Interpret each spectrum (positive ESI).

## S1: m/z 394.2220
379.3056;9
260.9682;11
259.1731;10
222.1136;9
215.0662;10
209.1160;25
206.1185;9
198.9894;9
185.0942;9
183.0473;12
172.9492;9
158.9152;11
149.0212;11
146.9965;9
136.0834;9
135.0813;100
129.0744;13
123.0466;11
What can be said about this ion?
[M+NH4]+ of C21H28O6; probably Bisphenol A bis(2,3-dihydroxypropyl) ether, CC(C)(c1ccc(OCC(O)CO)cc1)c1ccc(OCC(O)CO)cc1 or a near isomer. Class: Benzene and substituted derivatives. RT 280 s.
Structure candidates for C21H28O6 [M+NH4]+, most likely first: Bisphenol A bis(2,3-dihydroxypropyl) ether, CC(C)(c1ccc(OCC(O)CO)cc1)c1ccc(OCC(O)CO)cc1: 0.43; not listed: 0.57
Assigned peaks: m/z 135.0813 C9H11O+; m/z 206.1185 C12H16NO2+ (C9H16O4 lost); m/z 209.1160 C12H17O3+ (C9H15NO3 lost); m/z 222.1136 C12H16NO3+ (C9H16O3 lost)

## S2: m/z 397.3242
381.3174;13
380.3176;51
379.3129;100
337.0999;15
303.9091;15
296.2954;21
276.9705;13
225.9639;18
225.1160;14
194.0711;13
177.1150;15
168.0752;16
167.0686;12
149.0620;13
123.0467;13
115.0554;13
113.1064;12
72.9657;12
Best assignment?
Neutral losses: H2O to 379.3129. Small ions: 113.1064 C6H13N2+. Formula: undetermined. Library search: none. RT 395 s.

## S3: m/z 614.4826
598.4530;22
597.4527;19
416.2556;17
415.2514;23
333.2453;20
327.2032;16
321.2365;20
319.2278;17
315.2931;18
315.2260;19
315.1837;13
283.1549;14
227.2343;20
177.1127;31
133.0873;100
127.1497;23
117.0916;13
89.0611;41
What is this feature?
The ion is C31H68NO10+. RT 469 s.

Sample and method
Organism or sample type: Mus musculus
Acquired on: maXis
Study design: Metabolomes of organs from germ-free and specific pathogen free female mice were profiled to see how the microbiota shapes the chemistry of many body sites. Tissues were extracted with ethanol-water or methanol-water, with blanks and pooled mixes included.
This injection: genotype: specific pathogen free; extract: ethanol-water (9:1); method: extraction ethanol-water (9:1); C18 positive ESI; health: healthy; sex: female
Dataset: 3D Germ Free and Specific Pathogen Free Mice
Keywords: mouse
Accession: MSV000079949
